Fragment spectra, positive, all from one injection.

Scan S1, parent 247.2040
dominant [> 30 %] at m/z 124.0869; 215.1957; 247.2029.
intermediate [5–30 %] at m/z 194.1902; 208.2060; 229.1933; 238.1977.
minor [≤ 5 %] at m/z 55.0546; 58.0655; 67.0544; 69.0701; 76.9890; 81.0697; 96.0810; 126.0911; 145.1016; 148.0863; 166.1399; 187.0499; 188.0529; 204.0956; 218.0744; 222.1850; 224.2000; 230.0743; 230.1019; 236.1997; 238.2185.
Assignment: Precursor loses H2O to 229.1933. It comes off at 236 s.

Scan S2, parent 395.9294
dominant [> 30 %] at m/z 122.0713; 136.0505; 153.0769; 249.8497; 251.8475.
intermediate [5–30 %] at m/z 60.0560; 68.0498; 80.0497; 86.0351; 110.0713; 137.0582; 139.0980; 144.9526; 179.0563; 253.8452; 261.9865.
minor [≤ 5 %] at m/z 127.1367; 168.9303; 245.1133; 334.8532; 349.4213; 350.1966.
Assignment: Fragments with one fitting formula: 153.0769 C6H9N4O+, 139.0980 C6H11N4+, 122.0713 C6H8N3+, 110.0713 C5H8N3+, 80.0497 C5H6N+, 68.0498 C4H6N+. Commonly read as 110.0713 (histidine immonium), though other structures fit. It comes off at 240 s.

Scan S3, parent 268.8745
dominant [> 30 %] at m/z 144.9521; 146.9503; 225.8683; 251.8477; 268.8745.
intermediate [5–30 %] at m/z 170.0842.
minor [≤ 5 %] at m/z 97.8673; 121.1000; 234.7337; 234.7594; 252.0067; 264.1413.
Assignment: Reads as inorganic or metal-containing ion. Estimated probability 0.80. It comes off at 242 s.

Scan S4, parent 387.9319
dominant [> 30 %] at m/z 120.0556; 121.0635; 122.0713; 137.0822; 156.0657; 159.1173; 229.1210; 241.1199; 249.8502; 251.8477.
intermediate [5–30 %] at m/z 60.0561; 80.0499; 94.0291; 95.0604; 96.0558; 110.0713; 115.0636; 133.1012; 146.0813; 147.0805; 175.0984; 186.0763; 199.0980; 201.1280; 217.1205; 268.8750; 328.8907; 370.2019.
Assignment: Fragments with one fitting formula: 156.0657 C7H10NO3+, 146.0813 C6H12NO3+, 137.0822 C6H9N4+, 133.1012 C10H13+, 122.0713 C6H8N3+, 120.0556 C6H6N3+, 110.0713 C5H8N3+, 96.0558 C4H6N3+, 95.0604 C5H7N2+, 94.0291 C5H4NO+, 80.0499 C5H6N+. It comes off at 246 s.

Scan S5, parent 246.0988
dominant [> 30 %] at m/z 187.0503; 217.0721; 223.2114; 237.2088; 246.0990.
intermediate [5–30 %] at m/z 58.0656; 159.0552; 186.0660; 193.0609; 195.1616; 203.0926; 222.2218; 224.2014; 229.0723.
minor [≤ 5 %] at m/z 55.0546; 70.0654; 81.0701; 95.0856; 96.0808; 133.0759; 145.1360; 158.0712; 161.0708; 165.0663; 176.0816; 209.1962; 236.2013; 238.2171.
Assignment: C11H12N5O2+; most likely C11H11N5O2 as [M+H]+. No structure assigned. It comes off at 247 s.

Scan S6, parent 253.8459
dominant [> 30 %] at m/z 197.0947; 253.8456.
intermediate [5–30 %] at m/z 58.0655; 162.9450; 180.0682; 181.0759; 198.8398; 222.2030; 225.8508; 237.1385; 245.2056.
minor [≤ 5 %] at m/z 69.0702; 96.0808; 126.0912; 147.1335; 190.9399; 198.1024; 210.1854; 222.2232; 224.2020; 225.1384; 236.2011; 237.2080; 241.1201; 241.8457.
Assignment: Reads as inorganic or metal-containing ion. A better scan would help confirm this. Estimated probability 0.74. It comes off at 249 s.

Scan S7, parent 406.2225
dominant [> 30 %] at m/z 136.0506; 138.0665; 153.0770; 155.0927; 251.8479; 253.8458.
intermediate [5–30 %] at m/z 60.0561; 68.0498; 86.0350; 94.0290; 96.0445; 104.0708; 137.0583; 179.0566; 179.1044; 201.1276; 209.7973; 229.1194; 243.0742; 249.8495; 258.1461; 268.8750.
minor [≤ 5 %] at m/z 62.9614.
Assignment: Fragments with one fitting formula: 155.0927 C6H11N4O+, 153.0770 C6H9N4O+, 138.0665 C6H8N3O+, 104.0708 C4H10NO2+, 96.0445 C5H6NO+, 94.0290 C5H4NO+, 68.0498 C4H6N+. It comes off at 251 s.

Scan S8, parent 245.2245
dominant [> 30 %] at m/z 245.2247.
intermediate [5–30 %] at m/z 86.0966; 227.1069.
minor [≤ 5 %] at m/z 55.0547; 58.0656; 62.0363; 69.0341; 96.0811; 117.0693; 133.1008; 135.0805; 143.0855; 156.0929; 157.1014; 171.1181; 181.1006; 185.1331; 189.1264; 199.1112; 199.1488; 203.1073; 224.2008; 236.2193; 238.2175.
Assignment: Fragments with one fitting formula: 133.1008 C10H13+, 86.0966 C5H12N+. Commonly read as 86.0966 (leucine or isoleucine immonium), though other structures fit. It comes off at 260 s.

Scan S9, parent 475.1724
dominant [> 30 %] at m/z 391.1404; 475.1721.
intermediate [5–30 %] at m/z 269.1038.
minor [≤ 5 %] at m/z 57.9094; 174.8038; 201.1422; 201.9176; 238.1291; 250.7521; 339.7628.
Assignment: Formula candidates: C24H31N2O4S2+ 0.12. It comes off at 261 s.

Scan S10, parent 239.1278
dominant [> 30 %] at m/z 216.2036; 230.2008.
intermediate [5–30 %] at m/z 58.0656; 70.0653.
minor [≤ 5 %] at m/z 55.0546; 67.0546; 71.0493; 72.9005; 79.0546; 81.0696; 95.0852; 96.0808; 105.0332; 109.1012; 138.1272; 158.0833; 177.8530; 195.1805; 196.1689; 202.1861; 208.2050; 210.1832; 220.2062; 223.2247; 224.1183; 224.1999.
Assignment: Ion formula C13H19O4+; adduct and structure open. A better scan would help confirm this. It comes off at 262 s.

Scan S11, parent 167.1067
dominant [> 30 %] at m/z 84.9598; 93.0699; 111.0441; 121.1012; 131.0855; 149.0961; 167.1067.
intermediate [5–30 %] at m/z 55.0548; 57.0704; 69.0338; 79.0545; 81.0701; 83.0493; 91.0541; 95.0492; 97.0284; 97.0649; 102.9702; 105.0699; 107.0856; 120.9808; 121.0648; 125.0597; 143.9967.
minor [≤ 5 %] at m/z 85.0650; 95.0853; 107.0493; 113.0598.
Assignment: Ion formula C10H15O2+; adduct and structure open. Estimated probability 1.00. It comes off at 263 s.
Annotated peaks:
  167.1067 = precursor
  149.0961 = C10H13O+
  131.0855 = C10H11+
  125.0597 = C7H9O2+
  121.1012 = C9H13+
  121.0648 = C8H9O+
  113.0598 = C6H9O2+
  111.0441 = C6H7O2+
  107.0856 = C8H11+
  107.0493 = C7H7O+
  105.0699 = C8H9+
  97.0649 = C6H9O+
  97.0284 = C5H5O2+
  95.0853 = C7H11+
  95.0492 = C6H7O+
  93.0699 = C7H9+
  91.0541 = C7H7+
  85.0650 = C5H9O+
  83.0493 = C5H7O+
  81.0701 = C6H9+
  79.0545 = C6H7+
  69.0338 = C4H5O+
  57.0704 = C4H9+
  55.0548 = C4H7+

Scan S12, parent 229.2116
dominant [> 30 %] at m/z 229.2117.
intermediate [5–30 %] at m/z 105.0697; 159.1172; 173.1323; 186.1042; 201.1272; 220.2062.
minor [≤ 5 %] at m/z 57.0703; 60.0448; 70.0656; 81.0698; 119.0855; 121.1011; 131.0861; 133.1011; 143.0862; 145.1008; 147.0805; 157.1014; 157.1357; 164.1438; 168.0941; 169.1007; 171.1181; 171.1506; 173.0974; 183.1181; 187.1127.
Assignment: No confident match or formula. It comes off at 270 s.

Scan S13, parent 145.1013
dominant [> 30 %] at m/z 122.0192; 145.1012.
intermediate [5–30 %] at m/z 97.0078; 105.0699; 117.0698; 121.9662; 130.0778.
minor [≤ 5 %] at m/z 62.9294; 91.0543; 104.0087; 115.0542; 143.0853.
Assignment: Ion formula C11H13+; adduct and structure open. It comes off at 273 s.

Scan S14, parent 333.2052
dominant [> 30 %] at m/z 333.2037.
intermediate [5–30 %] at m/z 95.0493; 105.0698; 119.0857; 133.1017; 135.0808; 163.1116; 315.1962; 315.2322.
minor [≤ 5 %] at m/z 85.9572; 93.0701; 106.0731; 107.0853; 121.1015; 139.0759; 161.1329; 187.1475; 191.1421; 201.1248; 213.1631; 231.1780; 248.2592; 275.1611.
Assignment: Precursor loses C6H10O4 to 187.1475. Fragments with one fitting formula: 163.1116 C11H15O+, 161.1329 C12H17+, 135.0808 C9H11O+, 121.1015 C9H13+, 119.0857 C9H11+, 107.0853 C8H11+, 105.0698 C8H9+, 95.0493 C6H7O+, 93.0701 C7H9+. It comes off at 273 s.

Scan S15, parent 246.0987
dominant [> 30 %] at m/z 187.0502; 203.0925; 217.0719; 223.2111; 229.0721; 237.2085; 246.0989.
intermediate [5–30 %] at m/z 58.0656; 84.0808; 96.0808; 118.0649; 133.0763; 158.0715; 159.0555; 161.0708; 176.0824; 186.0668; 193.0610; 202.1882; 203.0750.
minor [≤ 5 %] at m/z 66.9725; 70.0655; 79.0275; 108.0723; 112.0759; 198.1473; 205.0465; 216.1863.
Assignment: C11H12N5O2+; most likely C11H11N5O2 as [M+H]+. No structure assigned. Estimated probability 0.97. It comes off at 275 s.
Annotated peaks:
  246.0989 = precursor
  229.0721 = C11H9N4O2+
  217.0719 = C10H9N4O2+
  203.0925 = C10H11N4O+
  187.0502 = C10H7N2O2+
  186.0668 = C10H8N3O+
  176.0824 = C9H10N3O+
  161.0708 = C9H9N2O+
  159.0555 = C9H7N2O+
  158.0715 = C9H8N3+
  133.0763 = C8H9N2+
  118.0649 = C8H8N+
  70.0655 = C4H8N+
  58.0656 = C3H8N+
Chance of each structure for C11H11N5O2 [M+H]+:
  N=C1NC(=O)C(=C2CCNC(=O)c3[nH]ccc32)N1 (0.42)
  NC1=NC(=C2CNC(=O)c3[nH]ccc3C2)C(=O)N1 (0.05)
  something else (0.53)

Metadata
Source given for the study: environmental samples
Acquired on: Q Exactive
Method: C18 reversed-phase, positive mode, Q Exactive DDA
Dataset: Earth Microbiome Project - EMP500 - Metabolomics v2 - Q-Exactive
